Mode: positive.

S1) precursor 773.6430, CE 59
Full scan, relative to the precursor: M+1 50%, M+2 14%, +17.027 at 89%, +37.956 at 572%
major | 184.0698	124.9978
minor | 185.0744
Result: Ion formula C44H90N2O6P+; adduct and structure open. A better scan would help confirm this. RT = 12.9 min

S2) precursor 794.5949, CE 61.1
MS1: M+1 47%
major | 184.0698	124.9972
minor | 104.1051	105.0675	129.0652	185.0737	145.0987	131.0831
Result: Ion formula probably C46H83NO7P+. What was isolated is the M+2 isotope of that ion. RT = 11.1 min

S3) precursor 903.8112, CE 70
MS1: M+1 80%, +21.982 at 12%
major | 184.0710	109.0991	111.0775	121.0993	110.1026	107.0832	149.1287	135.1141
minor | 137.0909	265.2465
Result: Low-mass fragments fit 121.0993 C9H13+. RT = 12.0 min

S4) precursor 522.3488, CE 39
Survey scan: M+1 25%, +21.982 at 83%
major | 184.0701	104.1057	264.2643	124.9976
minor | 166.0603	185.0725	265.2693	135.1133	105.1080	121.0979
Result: Ion formula C26H53NO7P+; adduct and structure open. A better scan would help confirm this. RT = 10.7 min

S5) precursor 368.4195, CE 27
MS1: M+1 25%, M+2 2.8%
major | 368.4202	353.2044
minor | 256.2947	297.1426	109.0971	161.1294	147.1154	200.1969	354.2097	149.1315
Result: Low-mass fragments fit 149.1315 C11H17+, 147.1154 C11H15+. RT = 10.3 min

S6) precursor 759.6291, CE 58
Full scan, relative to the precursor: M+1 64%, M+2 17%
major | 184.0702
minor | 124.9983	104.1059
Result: Ion formula probably C43H88N2O6P+. A better scan would help confirm this. RT = 11.9 min

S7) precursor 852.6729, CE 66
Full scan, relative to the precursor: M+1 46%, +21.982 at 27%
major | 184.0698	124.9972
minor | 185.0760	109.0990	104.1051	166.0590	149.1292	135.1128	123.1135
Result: Ion formula probably C50H93NO7P+. What was isolated is the M+2 isotope of that ion. RT = 12.1 min

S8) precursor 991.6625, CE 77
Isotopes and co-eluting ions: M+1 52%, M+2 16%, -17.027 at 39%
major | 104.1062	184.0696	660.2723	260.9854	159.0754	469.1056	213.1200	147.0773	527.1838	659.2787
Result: Ion formula probably C48H101N2O14P2+. Another ion of the same compound would help confirm this. RT = 9.8 min

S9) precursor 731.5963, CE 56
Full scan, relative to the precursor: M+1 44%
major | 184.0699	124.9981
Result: Ion formula C41H84N2O6P+; adduct and structure open. RT = 11.8 min

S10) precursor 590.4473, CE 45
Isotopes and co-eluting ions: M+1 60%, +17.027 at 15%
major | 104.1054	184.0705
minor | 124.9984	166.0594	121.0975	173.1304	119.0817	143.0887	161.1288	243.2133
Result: Main product ions: 124.9984 C2H6O4P+, 104.1054 C5H14NO+. Tentatively the lipid LPC O-24:2 (C32H64NO6P, [M+H]+). Confidence 0.64. RT = 10.6 min

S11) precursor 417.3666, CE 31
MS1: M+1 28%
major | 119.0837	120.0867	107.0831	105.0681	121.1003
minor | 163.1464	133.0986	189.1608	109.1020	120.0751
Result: Low-mass fragments fit 163.1464 C12H19+, 121.1003 C9H13+, 119.0837 C9H11+, 105.0681 C8H9+. RT = 10.3 min

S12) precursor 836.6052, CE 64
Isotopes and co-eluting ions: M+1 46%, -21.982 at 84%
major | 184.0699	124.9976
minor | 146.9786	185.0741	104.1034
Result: Ion formula probably C48H85NO8P+. What was isolated is the M+2 isotope of that ion. RT = 11.7 min

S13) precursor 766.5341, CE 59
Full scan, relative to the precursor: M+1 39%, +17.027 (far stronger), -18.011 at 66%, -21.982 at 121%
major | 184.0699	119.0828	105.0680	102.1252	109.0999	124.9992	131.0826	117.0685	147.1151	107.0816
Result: Low-mass fragments fit 147.1151 C11H15+, 117.0685 C9H9+, 109.0999 C8H13+. RT = 10.9 min

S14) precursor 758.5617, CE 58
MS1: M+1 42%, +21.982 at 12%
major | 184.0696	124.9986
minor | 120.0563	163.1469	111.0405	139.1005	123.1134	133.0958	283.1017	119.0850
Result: Ion formula C42H81NO8P+; adduct and structure open. A better scan would help confirm this. RT = 10.5 min

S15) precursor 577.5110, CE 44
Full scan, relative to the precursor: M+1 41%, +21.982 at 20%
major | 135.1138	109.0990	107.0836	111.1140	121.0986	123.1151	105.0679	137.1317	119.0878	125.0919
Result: Ion formula probably C37H69O4+. A better scan would help confirm this. Some main peaks are unassigned, so the spectrum may be mixed. RT = 12.1 min

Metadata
Source: Homo sapiens
MS platform: Agilent 6550 QTOF
Clinical group: unexplained infertility
Method: RPLC positive mode
Material: follicular fluid
Run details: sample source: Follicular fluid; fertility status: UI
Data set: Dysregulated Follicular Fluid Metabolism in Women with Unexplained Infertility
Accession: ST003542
